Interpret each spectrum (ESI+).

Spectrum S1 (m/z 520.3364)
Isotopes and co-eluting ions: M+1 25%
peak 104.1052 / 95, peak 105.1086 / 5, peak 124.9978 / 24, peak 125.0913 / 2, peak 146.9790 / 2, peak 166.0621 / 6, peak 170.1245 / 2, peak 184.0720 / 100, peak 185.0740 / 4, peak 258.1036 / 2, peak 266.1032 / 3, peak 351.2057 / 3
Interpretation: Best ion formula, uncertain: C26H51NO7P+. Likely class: Glycerophospholipids. This scan alone may not settle the call. (p = 0.89). Eluted at 306 s. Collision energy 39.
Peaks: 104.1052 C5H14NO+; 124.9978 C2H6O4P+; 166.0621 C5H13NO3P+; 184.0720 C5H15NO4P+

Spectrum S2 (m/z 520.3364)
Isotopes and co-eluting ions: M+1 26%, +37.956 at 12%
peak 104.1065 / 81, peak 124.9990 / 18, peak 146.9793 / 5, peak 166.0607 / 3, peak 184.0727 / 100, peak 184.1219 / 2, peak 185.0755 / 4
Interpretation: Best ion formula, uncertain: C26H51NO7P+. Another ion of the same compound would help confirm this. Eluted at 286 s. Collision energy 39.

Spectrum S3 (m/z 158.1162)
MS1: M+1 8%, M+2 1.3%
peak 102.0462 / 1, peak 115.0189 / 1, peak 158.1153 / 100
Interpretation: Best ion formula, uncertain: C8H16NO2+. This scan alone may not settle the call. Eluted at 296 s. Collision energy 10.

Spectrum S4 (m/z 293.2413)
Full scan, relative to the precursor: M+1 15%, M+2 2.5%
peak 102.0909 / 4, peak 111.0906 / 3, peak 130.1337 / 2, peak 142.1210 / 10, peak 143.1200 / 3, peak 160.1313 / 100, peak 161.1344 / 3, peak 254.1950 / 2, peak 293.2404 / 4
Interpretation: [M+H]+ of C14H32N2O4; best candidate, uncertain: Edetol, CC(O)CN(CCN(CC(C)O)CC(C)O)CC(C)O. Likely class: Organonitrogen compounds. (p = 0.52). Eluted at 303 s. Collision energy 21.
Peaks: 102.0909 C5H12NO+ (C9H21NO3 lost); 142.1210 C8H16NO+ (C6H17NO3 lost); 160.1313 C8H18NO2+ (C6H15NO2 lost); 293.2404 C14H33N2O4+ precursor
Possible structures for C14H32N2O4 [M+H]+ (probability): Edetol, CC(O)CN(CCN(CC(C)O)CC(C)O)CC(C)O, p=52%; other, p=48%

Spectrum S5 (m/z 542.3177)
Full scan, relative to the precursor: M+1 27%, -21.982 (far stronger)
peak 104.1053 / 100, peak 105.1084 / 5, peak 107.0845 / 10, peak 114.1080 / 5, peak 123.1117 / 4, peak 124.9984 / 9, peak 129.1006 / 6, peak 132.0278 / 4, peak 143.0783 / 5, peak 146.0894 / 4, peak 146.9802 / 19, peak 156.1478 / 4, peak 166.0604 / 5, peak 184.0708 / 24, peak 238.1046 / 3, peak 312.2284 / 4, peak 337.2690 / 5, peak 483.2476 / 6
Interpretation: Probably LPC 18:2, C26H50NO7P, as [M+Na]+. (p = 0.76). Eluted at 287 s. Collision energy 41.
Peaks: 104.1053 C5H14NO+; 107.0845 C8H11+; 146.9802 C2H5NaO4P+; 337.2690 C19H38NaO3+

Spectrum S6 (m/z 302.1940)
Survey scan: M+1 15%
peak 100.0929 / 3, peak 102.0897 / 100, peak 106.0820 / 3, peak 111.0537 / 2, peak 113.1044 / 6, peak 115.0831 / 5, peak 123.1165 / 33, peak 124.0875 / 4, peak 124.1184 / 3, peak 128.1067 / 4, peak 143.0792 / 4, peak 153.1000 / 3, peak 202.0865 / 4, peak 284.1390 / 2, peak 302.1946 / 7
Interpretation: [M+H]+ of C15H27NO5; best candidate, uncertain: CC1(C)CC(OC(=O)CCC(=O)O)CC(C)(C)N1CCO. This scan alone may not settle the call. (p = 0.60). Eluted at 321 s. Collision energy 22.
Peaks: 102.0897 C5H12NO+; 123.1165 C9H15+ (C6H13NO5 lost); 302.1946 C15H28NO5+ precursor
Possible structures for C15H27NO5 [M+H]+ (probability): CC1(C)CC(OC(=O)CCC(=O)O)CC(C)(C)N1CCO, p=60%; CC1(C)CC(O)CC(C)(C)N1CCOC(=O)CCC(=O)O, p=4%; CCON1C(C)(C)CC(OC(=O)CCC(=O)O)CC1(C)C, p=3%; CC(O)N1C(C)(C)CC(OC(=O)CCC(=O)O)CC1(C)C, p=3%; other, p=30%

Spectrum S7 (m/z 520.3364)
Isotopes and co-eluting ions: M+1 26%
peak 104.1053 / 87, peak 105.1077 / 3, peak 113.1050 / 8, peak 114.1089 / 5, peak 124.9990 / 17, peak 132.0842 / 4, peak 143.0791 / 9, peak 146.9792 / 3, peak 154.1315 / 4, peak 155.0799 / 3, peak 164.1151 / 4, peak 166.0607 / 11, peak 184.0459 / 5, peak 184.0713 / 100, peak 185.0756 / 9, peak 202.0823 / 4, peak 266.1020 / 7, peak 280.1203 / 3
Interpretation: Likely formula C26H50NO7P ([M+H]+, ion C26H51NO7P+). Likely class: Glycerophospholipids. (p = 0.91). Eluted at 318 s. Collision energy 39.
Peaks: 104.1053 C5H14NO+; 124.9990 C2H6O4P+; 166.0607 C5H13NO3P+; 184.0713 C5H15NO4P+

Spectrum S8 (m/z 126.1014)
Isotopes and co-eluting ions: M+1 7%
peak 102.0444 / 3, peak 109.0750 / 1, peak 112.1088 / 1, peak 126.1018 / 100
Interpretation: Best ion formula, uncertain: C6H12N3+. Eluted at 319 s. Collision energy 8.

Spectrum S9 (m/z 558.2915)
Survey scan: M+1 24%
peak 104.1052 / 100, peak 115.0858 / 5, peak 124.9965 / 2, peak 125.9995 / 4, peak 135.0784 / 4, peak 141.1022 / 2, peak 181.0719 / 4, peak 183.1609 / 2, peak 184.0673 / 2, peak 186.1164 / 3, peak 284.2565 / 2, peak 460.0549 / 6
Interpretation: Probably LPC 18:2, C26H50NO7P, as [M+K]+. Another ion of the same compound would help confirm this. (p = 0.72). Eluted at 289 s. Collision energy 42.2.
Peaks: 104.1052 C5H14NO+; 135.0784 C9H11O+

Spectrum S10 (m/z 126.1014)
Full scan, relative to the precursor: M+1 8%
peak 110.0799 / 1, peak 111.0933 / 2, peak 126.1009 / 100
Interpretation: Best ion formula, uncertain: C6H12N3+. May be an in-source fragment. Eluted at 333 s. Collision energy 8.

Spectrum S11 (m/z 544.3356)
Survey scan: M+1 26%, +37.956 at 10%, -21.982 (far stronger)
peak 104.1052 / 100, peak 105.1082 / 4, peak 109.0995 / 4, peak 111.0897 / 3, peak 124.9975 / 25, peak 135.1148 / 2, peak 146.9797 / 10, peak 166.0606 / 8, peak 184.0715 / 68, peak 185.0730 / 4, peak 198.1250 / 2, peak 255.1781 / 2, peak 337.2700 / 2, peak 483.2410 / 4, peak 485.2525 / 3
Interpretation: Probably LPC 18:1, C26H52NO7P, as [M+Na]+. Another ion of the same compound would help confirm this. (p = 0.82). Eluted at 286 s. Collision energy 41.
Peaks: 104.1052 C5H14NO+; 109.0995 C8H13+; 146.9797 C2H5NaO4P+

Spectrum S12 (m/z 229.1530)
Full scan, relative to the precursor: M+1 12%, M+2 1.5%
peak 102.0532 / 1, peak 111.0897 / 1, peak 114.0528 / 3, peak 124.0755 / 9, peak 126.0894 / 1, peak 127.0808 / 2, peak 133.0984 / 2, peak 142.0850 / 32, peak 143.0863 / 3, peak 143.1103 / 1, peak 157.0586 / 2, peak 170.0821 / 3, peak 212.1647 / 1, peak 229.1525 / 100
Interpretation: [M+H]+ of C11H20N2O3; best candidate, uncertain: Tmap, CC(C(=O)N1CCCC1C(=O)[O-])[N+](C)(C)C. This scan alone may not settle the call. (p = 0.67). Eluted at 317 s. Collision energy 16.
Peaks: 142.0850 C7H12NO2+ (C4H9NO lost); 157.0586 C6H9N2O3+ (C5H12 lost); 229.1525 C11H21N2O3+ precursor
Possible structures for C11H20N2O3 [M+H]+ (probability): Tmap, CC(C(=O)N1CCCC1C(=O)[O-])[N+](C)(C)C, p=67%; other, p=33%

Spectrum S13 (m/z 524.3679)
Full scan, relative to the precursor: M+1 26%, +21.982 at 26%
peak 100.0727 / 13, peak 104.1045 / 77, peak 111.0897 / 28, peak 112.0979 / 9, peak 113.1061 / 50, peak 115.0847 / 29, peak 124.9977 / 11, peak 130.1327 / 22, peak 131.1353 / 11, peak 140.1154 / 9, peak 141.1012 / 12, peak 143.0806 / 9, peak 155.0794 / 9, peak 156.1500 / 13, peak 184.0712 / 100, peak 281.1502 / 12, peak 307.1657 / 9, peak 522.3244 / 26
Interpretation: The ion is C26H55NO7P+. Eluted at 333 s. Collision energy 39.

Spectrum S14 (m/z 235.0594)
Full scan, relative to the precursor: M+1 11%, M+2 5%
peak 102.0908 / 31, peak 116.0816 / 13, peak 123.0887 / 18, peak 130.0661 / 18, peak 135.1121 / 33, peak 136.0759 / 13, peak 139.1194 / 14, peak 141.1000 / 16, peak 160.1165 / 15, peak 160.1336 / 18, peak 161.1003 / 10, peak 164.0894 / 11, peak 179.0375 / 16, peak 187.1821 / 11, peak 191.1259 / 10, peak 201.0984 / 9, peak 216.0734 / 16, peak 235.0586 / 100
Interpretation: Small ions: 102.0908 C5H12NO+. Eluted at 300 s. Collision energy 16.

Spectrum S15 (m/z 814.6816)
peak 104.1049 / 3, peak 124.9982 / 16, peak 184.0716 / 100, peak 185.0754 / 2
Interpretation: Probably SM 42:2;O2, C47H93N2O6P, as [M+H]+. What was isolated is the M+1 isotope of that ion. (p = 0.76). Eluted at 300 s. Collision energy 63.

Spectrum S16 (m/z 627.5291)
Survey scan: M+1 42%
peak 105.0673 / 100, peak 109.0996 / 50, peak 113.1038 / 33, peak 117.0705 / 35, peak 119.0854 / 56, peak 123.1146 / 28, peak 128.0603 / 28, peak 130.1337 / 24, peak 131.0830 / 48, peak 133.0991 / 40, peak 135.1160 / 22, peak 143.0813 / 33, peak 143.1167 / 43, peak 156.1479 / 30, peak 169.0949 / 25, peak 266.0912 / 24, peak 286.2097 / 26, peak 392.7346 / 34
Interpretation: Small ions: 156.1479 C8H18N3+, 143.1167 C7H15N2O+, 135.1160 C10H15+, 109.0996 C8H13+. Eluted at 322 s. Collision energy 48.

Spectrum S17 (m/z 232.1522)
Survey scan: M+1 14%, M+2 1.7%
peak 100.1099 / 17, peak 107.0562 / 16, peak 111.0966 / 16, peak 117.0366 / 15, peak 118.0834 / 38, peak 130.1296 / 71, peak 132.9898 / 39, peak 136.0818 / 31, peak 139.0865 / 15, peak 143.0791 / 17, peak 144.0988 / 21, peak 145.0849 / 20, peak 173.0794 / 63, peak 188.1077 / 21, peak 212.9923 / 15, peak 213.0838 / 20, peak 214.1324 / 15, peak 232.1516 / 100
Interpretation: Best ion formula, uncertain: C11H22NO4+. This scan alone may not settle the call. Some main peaks are unassigned, so the spectrum may be mixed. Eluted at 314 s. Collision energy 16.

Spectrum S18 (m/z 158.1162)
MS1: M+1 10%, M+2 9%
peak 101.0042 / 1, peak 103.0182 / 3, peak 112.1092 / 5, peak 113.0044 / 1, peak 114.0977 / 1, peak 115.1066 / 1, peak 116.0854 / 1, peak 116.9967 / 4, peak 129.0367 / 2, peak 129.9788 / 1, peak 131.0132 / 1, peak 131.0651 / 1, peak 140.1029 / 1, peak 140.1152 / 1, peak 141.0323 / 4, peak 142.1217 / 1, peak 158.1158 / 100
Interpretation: The ion is C8H16NO2+. This scan alone may not settle the call. Eluted at 307 s. Collision energy 10.

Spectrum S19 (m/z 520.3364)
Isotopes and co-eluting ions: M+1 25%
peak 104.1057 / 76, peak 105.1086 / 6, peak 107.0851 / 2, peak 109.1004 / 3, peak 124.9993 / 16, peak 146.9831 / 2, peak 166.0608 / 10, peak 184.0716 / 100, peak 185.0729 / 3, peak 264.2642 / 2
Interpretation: Likely formula C26H50NO7P ([M+H]+, ion C26H51NO7P+). Likely class: Glycerophospholipids. (p = 0.96). Eluted at 295 s. Collision energy 39.
Peaks: 104.1057 C5H14NO+; 124.9993 C2H6O4P+; 166.0608 C5H13NO3P+; 184.0716 C5H15NO4P+

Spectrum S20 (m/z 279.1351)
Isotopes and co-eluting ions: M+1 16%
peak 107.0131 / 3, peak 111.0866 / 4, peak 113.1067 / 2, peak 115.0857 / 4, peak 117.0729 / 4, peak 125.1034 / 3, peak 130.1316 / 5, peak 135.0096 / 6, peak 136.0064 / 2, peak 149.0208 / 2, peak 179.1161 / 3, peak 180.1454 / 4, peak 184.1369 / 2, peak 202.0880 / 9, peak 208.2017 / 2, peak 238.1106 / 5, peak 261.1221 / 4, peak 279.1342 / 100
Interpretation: Small ions: 115.0857 C5H11N2O+, 113.1067 C6H13N2+. Eluted at 333 s. Collision energy 20.

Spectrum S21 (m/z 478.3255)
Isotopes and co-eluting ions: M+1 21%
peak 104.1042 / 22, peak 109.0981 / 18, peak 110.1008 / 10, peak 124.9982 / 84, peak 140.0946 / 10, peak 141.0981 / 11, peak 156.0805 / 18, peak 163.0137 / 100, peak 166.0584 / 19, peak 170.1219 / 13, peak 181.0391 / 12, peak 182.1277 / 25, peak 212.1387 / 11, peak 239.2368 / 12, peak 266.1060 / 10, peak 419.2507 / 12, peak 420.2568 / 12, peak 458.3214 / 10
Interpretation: Best ion formula, uncertain: C24H49NO6P+. Likely class: Glycerophospholipids. (p = 0.64). Eluted at 289 s. Collision energy 35.8.
Peaks: 124.9982 C2H6O4P+; 163.0137 C5H8O4P+; 212.1387 C8H23NO3P+; 419.2507 C21H40O6P+ (C3H9N lost)

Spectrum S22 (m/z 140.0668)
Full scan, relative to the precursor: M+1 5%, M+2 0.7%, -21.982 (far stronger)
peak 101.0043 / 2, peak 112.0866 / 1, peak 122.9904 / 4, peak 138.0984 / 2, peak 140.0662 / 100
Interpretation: Best ion formula, uncertain: C5H11NNaO2+. Another ion of the same compound would help confirm this. Eluted at 332 s. Collision energy 9.

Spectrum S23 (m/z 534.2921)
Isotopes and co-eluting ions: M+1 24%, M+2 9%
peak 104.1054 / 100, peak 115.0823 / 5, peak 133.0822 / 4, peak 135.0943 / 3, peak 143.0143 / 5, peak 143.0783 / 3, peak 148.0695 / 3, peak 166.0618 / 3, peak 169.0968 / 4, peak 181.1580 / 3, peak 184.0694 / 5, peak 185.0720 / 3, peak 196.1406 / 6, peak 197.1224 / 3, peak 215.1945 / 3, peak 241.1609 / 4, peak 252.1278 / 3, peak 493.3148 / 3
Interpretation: Tentatively the lipid LPC 16:0 (C24H50NO7P, [M+K]+). (p = 0.56). Eluted at 296 s. Collision energy 40.
Peaks: 104.1054 C5H14NO+

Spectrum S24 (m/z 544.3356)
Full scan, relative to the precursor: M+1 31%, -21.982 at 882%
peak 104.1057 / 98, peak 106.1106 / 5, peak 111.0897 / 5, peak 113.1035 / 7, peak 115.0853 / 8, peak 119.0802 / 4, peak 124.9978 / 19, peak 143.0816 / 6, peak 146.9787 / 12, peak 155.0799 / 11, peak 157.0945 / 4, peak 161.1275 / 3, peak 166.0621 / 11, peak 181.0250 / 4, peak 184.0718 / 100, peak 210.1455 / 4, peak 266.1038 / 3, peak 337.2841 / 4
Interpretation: Best ion formula, uncertain: C26H52NNaO7P+. Likely class: Glycerophospholipids. Another ion of the same compound would help confirm this. (p = 0.88). Eluted at 297 s. Collision energy 41.
Peaks: 104.1057 C5H14NO+; 166.0621 C5H13NO3P+

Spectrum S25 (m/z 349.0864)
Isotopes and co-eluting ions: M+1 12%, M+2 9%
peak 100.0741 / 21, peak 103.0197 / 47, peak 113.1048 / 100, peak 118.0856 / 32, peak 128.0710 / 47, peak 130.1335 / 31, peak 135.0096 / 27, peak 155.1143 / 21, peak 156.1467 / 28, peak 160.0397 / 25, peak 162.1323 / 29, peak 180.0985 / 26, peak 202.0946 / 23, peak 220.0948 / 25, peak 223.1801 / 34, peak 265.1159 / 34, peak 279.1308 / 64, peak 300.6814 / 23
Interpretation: Small ions: 118.0856 C5H12NO2+. Eluted at 314 s. Collision energy 25.

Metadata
Sample origin: Homo sapiens
Instrument: Agilent 6550 QTOF
Clinical group: unexplained infertility
Method: HILIC positive mode
Material: follicular fluid
Sample: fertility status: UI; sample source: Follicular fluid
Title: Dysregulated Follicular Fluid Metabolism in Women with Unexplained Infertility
